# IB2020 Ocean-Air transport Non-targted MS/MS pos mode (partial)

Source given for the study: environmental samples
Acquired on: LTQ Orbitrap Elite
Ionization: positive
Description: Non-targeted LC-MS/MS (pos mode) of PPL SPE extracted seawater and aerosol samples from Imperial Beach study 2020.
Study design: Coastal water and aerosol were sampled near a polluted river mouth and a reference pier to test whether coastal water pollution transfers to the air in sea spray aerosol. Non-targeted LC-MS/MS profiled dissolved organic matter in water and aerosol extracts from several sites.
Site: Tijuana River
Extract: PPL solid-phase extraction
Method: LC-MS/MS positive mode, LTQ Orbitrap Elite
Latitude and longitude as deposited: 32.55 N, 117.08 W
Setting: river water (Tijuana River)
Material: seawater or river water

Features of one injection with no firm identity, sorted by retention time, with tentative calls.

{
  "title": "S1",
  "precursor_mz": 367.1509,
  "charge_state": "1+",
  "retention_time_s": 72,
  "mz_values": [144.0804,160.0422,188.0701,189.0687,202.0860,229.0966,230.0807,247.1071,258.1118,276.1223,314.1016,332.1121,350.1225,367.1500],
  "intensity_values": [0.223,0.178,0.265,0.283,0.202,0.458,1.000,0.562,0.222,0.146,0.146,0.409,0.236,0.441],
  "annotation": ["C10H10N+","","C11H10NO2+","C15H9+","C12H12NO2+","C13H13N2O2+","C13H12NO3+","C13H15N2O3+","C15H16NO3+","C15H18NO4+","C17H16NO5+","C17H18NO6+","C17H20NO7+","C17H23N2O7+ (precursor)"]
}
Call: [M+H]+ of C17H22N2O7; probably 1-beta-D-Glucopyranosyl-L-tryptophan, NC(Cc1cn(C2OC(CO)C(O)C(O)C2O)c2ccccc12)C(=O)O or a near isomer. Estimated probability 0.73.
Structure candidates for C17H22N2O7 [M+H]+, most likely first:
0.30 Tryptophan 2-C-mannoside, NC(Cc1c(C2OC(CO)C(O)C(O)C2O)[nH]c2ccccc12)C(=O)O
0.12 O=C(O)C1Cc2c([nH]c3ccccc23)C(C(O)C(O)C(O)C(O)CO)N1
0.10 1-beta-D-Glucopyranosyl-L-tryptophan, NC(Cc1cn(C2OC(CO)C(O)C(O)C2O)c2ccccc12)C(=O)O
0.48 none of these

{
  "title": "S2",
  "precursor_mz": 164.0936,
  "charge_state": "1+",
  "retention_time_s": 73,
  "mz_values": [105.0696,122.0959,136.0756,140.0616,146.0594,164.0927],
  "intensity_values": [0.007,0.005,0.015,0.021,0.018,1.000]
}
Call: By mass alone: 136.0756 C8H10NO+, 122.0959 C8H12N+, 105.0696 C8H9+. Possible markers: 136.0756 (tyrosine immonium). Formula: undetermined. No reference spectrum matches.

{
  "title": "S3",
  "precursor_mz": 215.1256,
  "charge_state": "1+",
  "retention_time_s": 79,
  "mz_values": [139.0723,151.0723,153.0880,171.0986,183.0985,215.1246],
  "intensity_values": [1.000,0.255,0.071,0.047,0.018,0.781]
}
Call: [M+H]+ of C7H14N6O2; a weak lead is 2-N,4-N-bis(methoxymethyl)-1,3,5-triazine-2,4,6-triamine, COCNc1nc(N)nc(NCOC)n1 or something close to it. Estimated probability 0.51.
Structure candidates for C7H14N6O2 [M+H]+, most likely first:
0.30 2-N,2-N-bis(methoxymethyl)-1,3,5-triazine-2,4,6-triamine, COCN(COC)c1nc(N)nc(N)n1
0.30 2-N,4-N-bis(methoxymethyl)-1,3,5-triazine-2,4,6-triamine, COCNc1nc(N)nc(NCOC)n1
0.40 none of these

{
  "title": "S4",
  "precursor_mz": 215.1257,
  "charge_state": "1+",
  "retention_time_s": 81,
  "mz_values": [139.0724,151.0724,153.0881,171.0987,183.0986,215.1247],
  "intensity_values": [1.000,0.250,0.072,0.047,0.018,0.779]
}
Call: [M+H]+ of C7H14N6O2; a weak lead is 2-N,4-N-bis(methoxymethyl)-1,3,5-triazine-2,4,6-triamine, COCNc1nc(N)nc(NCOC)n1 or something close to it. Estimated probability 0.51.
Structure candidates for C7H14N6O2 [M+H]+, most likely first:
0.30 2-N,2-N-bis(methoxymethyl)-1,3,5-triazine-2,4,6-triamine, COCN(COC)c1nc(N)nc(N)n1
0.30 2-N,4-N-bis(methoxymethyl)-1,3,5-triazine-2,4,6-triamine, COCNc1nc(N)nc(NCOC)n1
0.40 none of these

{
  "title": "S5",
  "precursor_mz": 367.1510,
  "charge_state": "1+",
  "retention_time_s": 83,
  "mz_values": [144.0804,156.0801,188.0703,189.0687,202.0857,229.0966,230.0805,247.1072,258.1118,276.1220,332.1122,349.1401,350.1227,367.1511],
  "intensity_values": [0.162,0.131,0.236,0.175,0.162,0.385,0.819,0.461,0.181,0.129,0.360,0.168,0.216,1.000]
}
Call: Neutral losses: NH3 to 350.1227, H2O + NH3 to 332.1122. Candidate ion formulas, none certain: C17H23N2O7+ 0.84. The first would be C17H22N2O7 as [M+H]+. Under C17H23N2O7+: peaks explained: 350.1227 C17H20NO7+, 332.1122 C17H18NO6+, 276.1220 C15H18NO4+, 258.1118 C15H16NO3+, 247.1072 C13H15N2O3+, 230.0805 C13H12NO3+, 229.0966 C13H13N2O2+, 202.0857 C12H12NO2+, 189.0687 C15H9+, 188.0703 C11H10NO2+, 156.0801 C11H10N+, 144.0804 C10H10N+. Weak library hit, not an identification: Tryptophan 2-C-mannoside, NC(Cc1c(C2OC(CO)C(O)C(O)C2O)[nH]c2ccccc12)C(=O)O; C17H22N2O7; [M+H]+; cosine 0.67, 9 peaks.

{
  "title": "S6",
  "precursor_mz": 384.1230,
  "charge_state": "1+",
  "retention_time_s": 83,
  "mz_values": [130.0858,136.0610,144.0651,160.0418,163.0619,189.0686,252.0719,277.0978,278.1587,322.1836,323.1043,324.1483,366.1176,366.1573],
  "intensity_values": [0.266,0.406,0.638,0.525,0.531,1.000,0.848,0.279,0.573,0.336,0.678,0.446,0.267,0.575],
  "annotation": ["C6H12NO2+","","C6H10NO3+","C6H10NO2S+","C9H9NO2+•","","","","","","C15H19N2O4S+","","",""]
}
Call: C16H22N3O6S+; most likely C16H21N3O6S as [M+H]+. No structure assigned. Likely class: Carboxylic acids and derivatives. A better scan would help confirm this. Estimated probability 0.79.
Structure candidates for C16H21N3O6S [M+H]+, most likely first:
0.42 amoxicilloic acid, CC1(C)SC(C(NC(=O)C(N)c2ccc(O)cc2)C(=O)O)NC1C(=O)O
0.04 CC(C)(S)C(N=CC(NC(=O)C(N)c1ccc(O)cc1)C(=O)O)C(=O)O
0.54 none of these

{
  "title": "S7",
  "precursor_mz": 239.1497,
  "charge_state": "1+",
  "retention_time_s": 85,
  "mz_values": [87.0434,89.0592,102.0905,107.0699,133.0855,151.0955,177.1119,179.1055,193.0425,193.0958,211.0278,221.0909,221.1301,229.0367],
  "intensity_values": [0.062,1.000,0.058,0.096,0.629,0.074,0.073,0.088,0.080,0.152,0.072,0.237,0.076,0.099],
  "annotation": ["C4H7O2+","C4H9O2+","","C4H11O3+","C6H13O3+","C6H15O4+","C8H17O4+","","","","","","",""]
}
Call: C10H23O6+; most likely C10H22O6 as [M+H]+. No structure assigned. Estimated probability 0.88.
Structure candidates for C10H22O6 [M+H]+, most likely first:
0.43 pentaethylene glycol, OCCOCCOCCOCCOCCO
0.57 none of these

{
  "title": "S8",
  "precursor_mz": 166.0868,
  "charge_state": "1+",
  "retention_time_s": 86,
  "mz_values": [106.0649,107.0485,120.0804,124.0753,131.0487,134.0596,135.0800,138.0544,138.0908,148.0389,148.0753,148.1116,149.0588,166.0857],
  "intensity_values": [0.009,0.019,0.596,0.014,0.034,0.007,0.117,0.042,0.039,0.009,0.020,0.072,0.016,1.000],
  "annotation": ["","","C8H10N+ phenylalanine immonium","","C9H7O+","","","C7H8NO2+","C8H12NO+","","","","","C9H12NO2+ (precursor)"]
}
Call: Likely Phenylalanine, NC(Cc1ccccc1)C(=O)O (C9H11NO2, [M+H]+). Estimated probability 0.79.
Structure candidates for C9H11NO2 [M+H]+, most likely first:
0.79 Phenylalanine, NC(Cc1ccccc1)C(=O)O
0.21 none of these

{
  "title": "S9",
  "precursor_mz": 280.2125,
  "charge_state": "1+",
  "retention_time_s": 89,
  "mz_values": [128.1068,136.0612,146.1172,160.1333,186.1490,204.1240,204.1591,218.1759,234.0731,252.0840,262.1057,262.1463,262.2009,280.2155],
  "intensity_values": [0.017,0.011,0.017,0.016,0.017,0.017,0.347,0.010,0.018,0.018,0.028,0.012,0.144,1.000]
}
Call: Neutral losses: H2O to 262.2009. Candidate ion formulas, none certain: C13H30NO5+ 0.92. The first would be C13H29NO5 as [M+H]+. Under C13H30NO5+: fragment formulas: 262.2009 C13H28NO4+, 204.1591 C10H22NO3+, 186.1490 C10H20NO2+, 160.1333 C8H18NO2+, 146.1172 C7H16NO2+, 128.1068 C7H14NO+. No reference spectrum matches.

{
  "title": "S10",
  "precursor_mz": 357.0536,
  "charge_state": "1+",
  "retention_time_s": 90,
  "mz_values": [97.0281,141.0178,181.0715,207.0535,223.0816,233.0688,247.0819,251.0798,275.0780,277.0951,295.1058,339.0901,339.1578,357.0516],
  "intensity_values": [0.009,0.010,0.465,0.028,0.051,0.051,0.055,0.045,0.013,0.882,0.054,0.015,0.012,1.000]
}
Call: Neutral losses: SO3 to 277.0951. Formula: undetermined. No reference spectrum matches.

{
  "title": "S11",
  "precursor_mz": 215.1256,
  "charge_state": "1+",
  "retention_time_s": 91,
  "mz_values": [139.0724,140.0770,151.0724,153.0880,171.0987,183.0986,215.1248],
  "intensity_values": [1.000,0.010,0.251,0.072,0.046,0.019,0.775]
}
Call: [M+H]+ of C7H14N6O2; a weak lead is 2-N,4-N-bis(methoxymethyl)-1,3,5-triazine-2,4,6-triamine, COCNc1nc(N)nc(NCOC)n1 or something close to it. Estimated probability 0.51.
Structure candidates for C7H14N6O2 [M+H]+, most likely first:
0.30 2-N,2-N-bis(methoxymethyl)-1,3,5-triazine-2,4,6-triamine, COCN(COC)c1nc(N)nc(N)n1
0.30 2-N,4-N-bis(methoxymethyl)-1,3,5-triazine-2,4,6-triamine, COCNc1nc(N)nc(NCOC)n1
0.40 none of these

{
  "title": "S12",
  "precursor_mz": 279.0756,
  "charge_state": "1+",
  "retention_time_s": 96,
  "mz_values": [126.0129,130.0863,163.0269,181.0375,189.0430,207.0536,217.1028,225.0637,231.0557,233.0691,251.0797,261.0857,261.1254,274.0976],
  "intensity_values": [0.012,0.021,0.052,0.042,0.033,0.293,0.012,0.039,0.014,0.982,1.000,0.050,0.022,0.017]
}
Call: Likely metal adduct ion. Estimated probability 0.60.

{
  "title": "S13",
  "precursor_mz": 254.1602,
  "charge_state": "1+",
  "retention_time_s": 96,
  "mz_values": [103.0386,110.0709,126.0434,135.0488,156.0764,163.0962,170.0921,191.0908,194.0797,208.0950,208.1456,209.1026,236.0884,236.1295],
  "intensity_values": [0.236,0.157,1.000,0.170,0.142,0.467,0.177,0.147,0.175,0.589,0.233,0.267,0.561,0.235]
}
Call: The ion is C10H24NO6+. A better scan would help confirm this.

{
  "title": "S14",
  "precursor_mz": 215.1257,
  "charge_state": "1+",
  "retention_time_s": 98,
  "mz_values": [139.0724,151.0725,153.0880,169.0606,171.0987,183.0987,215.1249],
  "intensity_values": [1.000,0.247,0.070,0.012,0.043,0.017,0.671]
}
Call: [M+H]+ of C7H14N6O2; a weak lead is 2-N,4-N-bis(methoxymethyl)-1,3,5-triazine-2,4,6-triamine, COCNc1nc(N)nc(NCOC)n1 or something close to it. Estimated probability 0.51.
Structure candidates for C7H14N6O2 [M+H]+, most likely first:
0.30 2-N,2-N-bis(methoxymethyl)-1,3,5-triazine-2,4,6-triamine, COCN(COC)c1nc(N)nc(N)n1
0.30 2-N,4-N-bis(methoxymethyl)-1,3,5-triazine-2,4,6-triamine, COCNc1nc(N)nc(NCOC)n1
0.40 none of these

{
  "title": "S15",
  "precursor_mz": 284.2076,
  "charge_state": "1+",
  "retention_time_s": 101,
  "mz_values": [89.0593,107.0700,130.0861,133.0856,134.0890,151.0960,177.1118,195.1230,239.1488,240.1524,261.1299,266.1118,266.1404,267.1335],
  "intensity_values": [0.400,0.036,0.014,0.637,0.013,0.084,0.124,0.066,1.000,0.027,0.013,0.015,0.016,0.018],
  "annotation": ["C4H9O2+","","","C6H13O3+","","C6H15O4+","","","C10H23O6+","","","","",""]
}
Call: Tentatively 3,6,9,12,15-Pentaoxaheptadecan-1-ol, CCOCCOCCOCCOCCOCCO (C12H26O6, [M+NH4]+). Likely class: Organooxygen compounds. Estimated probability 0.54.
Structure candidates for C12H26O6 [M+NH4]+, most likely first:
0.54 3,6,9,12,15-Pentaoxaheptadecan-1-ol, CCOCCOCCOCCOCCOCCO
0.46 none of these

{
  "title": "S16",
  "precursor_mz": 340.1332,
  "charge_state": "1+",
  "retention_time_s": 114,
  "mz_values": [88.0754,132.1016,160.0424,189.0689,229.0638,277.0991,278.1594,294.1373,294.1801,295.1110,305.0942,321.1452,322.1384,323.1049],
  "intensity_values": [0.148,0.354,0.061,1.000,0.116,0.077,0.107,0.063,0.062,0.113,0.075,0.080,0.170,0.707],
  "annotation": ["C4H10NO+","C6H14NO2+","C6H10NO2S+","C7H13N2O2S+","C9H13N2O3S+","C14H17N2O2S+","","","","C14H19N2O3S+","C15H17N2O3S+","","","C15H19N2O4S+"]
}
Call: C15H22N3O4S+; most likely C15H21N3O4S as [M+H]+. No structure assigned. Likely class: Carboxylic acids and derivatives. Estimated probability 0.89.
Structure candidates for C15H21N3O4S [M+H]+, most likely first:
0.49 CC1(C)SC(CNC(=O)C(N)c2ccc(O)cc2)NC1C(=O)O
0.51 none of these

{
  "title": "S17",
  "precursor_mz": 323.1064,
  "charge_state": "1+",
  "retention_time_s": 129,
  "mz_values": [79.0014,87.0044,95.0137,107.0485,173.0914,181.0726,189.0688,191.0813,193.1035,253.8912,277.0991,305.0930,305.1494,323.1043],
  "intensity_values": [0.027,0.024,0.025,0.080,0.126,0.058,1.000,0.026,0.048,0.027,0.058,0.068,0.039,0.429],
  "annotation": ["","","","C7H7O+","C7H13N2O3+","","C7H13N2O2S+","","C12H17S+","","C14H17N2O2S+","","","C15H19N2O4S+ (precursor)"]
}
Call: Best ion formula, uncertain: C15H19N2O4S+. Estimated probability 0.66.

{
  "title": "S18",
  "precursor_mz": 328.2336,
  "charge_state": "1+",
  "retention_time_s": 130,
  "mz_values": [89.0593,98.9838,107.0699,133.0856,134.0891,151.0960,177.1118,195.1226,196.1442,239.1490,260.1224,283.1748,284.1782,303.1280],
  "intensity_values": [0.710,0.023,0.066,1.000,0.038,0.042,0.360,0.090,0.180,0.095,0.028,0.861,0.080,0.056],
  "annotation": ["C4H9O2+","","C4H11O3+","C6H13O3+","","C6H15O4+","C8H17O4+","C8H19O5+","","C10H23O6+","","C12H27O7+","",""]
}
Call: C14H34NO7+; most likely C14H30O7 as [M+NH4]+. No structure assigned. Likely class: Organooxygen compounds. Estimated probability 0.88.
Structure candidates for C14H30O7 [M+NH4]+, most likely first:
0.61 CCOCCOCCOCCOCCOCCOCCO
0.39 none of these

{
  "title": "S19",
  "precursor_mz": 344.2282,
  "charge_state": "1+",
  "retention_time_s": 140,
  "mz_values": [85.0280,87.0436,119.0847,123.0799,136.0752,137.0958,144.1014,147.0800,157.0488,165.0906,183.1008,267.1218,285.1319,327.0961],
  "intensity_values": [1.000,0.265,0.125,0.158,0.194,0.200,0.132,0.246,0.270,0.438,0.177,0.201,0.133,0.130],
  "annotation": ["C4H5O2+","C4H7O2+","C9H11+","C8H11O+","","C9H13O+","","C10H11O+","C7H9O4+","C10H13O2+","C10H15O3+","","",""]
}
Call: Likely heptaethylene glycol, OCCOCCOCCOCCOCCOCCOCCO (C14H30O8, [M+NH4]+). A better scan would help confirm this. Estimated probability 0.73.
Structure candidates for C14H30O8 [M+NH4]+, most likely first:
0.73 heptaethylene glycol, OCCOCCOCCOCCOCCOCCOCCO
0.27 none of these

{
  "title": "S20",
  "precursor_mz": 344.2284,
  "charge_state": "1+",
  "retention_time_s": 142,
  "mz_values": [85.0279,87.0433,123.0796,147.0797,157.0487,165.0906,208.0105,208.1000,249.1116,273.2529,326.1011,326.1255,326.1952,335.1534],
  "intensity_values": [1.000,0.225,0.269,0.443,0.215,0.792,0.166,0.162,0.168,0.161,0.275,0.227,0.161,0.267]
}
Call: The ion is C14H34NO8+. A better scan would help confirm this.

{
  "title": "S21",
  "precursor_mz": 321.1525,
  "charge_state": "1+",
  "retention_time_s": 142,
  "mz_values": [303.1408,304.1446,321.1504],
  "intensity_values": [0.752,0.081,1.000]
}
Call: Best ion formula, uncertain: C17H22NO5+. What was isolated is the M+1 isotope of that ion.

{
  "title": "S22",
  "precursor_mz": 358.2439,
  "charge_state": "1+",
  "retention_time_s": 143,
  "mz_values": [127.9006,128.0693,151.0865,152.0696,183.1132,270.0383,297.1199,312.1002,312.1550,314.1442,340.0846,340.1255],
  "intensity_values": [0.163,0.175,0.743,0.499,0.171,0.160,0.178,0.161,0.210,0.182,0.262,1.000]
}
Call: Best ion formula, uncertain: C15H36NO8+. A better scan would help confirm this.

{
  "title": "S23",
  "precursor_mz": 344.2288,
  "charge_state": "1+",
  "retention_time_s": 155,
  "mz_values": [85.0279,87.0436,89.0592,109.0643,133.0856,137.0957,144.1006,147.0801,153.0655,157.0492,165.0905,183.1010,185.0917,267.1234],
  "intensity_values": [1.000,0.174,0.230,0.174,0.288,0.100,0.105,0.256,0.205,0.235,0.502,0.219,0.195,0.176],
  "annotation": ["C4H5O2+","C4H7O2+","C4H9O2+ (*CCOCCO)","C7H9O+","C6H13O3+ (*CCOCCOCCO)","C9H13O+","","C10H11O+","","C7H9O4+","C10H13O2+","C10H15O3+","",""]
}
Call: Likely heptaethylene glycol, OCCOCCOCCOCCOCCOCCOCCO (C14H30O8, [M+NH4]+). Likely class: Organooxygen compounds. A better scan would help confirm this. Estimated probability 0.85.
Structure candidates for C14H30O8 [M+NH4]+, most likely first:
0.85 heptaethylene glycol, OCCOCCOCCOCCOCCOCCOCCO
0.15 none of these

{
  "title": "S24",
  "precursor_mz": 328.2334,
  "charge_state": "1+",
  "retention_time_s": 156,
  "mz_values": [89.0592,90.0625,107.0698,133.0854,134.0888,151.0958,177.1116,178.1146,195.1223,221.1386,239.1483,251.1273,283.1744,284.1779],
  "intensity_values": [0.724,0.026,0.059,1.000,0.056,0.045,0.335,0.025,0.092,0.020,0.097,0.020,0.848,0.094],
  "annotation": ["C4H9O2+","","C4H11O3+","C6H13O3+","","C6H15O4+","C8H17O4+","","C8H19O5+","","C10H23O6+","","C12H27O7+",""]
}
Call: C14H34NO7+; most likely C14H30O7 as [M+NH4]+. No structure assigned. Likely class: Organooxygen compounds. Estimated probability 0.89.
Structure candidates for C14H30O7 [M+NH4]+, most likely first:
0.61 CCOCCOCCOCCOCCOCCOCCO
0.39 none of these

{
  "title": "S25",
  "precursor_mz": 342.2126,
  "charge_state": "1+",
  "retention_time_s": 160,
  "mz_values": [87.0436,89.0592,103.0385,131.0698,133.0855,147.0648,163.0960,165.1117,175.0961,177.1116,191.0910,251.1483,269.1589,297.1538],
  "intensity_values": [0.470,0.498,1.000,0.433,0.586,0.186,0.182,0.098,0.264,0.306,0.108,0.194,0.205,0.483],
  "annotation": ["C4H7O2+","C4H9O2+","C4H7O3+","C6H11O3+","C6H13O3+","C6H11O4+","C7H15O4+","C7H17O4+","C8H15O4+","C8H17O4+","","C11H23O6+","C11H25O7+","C12H25O8+"]
}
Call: [M+NH4]+ of C14H28O8; a weak lead is CCOC(=O)COCCOCCOCCOCCOCCO or something close to it. Estimated probability 0.51.
Structure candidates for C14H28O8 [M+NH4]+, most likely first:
0.42 CCOC(=O)COCCOCCOCCOCCOCCO
0.58 none of these

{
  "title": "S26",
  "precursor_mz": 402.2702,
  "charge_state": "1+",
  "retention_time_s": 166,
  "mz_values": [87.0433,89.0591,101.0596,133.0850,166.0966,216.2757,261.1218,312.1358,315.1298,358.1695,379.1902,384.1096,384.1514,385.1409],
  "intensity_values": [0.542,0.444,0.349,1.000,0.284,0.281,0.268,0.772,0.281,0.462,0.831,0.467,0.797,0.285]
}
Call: Best ion formula, uncertain: C17H40NO9+. A better scan would help confirm this.

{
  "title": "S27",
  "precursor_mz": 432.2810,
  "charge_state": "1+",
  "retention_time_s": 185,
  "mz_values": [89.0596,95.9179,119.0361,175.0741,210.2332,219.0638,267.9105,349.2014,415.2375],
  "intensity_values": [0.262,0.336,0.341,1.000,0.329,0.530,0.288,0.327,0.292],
  "annotation": ["C4H9O2+","","","C11H11O2+","","","","",""]
}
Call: The ion is C18H42NO10+. Likely class: Organooxygen compounds. A better scan would help confirm this. Estimated probability 0.98.

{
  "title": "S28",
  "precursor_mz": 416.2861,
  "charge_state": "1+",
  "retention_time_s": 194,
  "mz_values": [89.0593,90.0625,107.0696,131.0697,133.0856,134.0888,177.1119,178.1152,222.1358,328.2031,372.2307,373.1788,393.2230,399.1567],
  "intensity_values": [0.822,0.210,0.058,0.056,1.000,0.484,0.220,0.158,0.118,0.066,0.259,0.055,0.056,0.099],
  "annotation": ["C4H9O2+","","C4H11O3+","C6H11O3+","C6H13O3+","","C8H17O4+","","","","","","",""]
}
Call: C18H42NO9+; most likely C18H38O9 as [M+NH4]+. No structure assigned. Likely class: Organooxygen compounds. Estimated probability 0.77.
Structure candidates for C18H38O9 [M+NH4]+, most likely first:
0.48 3,6,9,12,15,18,21,24-octaoxahexacosan-1-ol, CCOCCOCCOCCOCCOCCOCCOCCOCCO
0.06 OCCOCCOCCOCCCCOCCOCCOCCOCCO
0.46 none of these

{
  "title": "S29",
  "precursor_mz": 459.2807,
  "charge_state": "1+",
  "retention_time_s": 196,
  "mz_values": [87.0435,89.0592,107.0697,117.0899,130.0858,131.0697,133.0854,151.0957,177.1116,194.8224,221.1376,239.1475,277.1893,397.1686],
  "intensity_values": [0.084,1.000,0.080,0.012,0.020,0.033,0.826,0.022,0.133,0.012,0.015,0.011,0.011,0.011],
  "annotation": ["C4H7O2+","C4H9O2+ (*CCOCCO)","C4H11O3+ (*OCCOCCO)","","","","C6H13O3+ (*CCOCCOCCO)","","C8H17O4+ (*CCOCCOCCOCCO)","","","","",""]
}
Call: Likely decaethylene glycol, OCCOCCOCCOCCOCCOCCOCCOCCOCCOCCO (C20H42O11, [M+H]+). Likely class: Organooxygen compounds. Estimated probability 0.70.
Structure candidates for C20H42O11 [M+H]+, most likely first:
0.70 decaethylene glycol, OCCOCCOCCOCCOCCOCCOCCOCCOCCOCCO
0.30 none of these
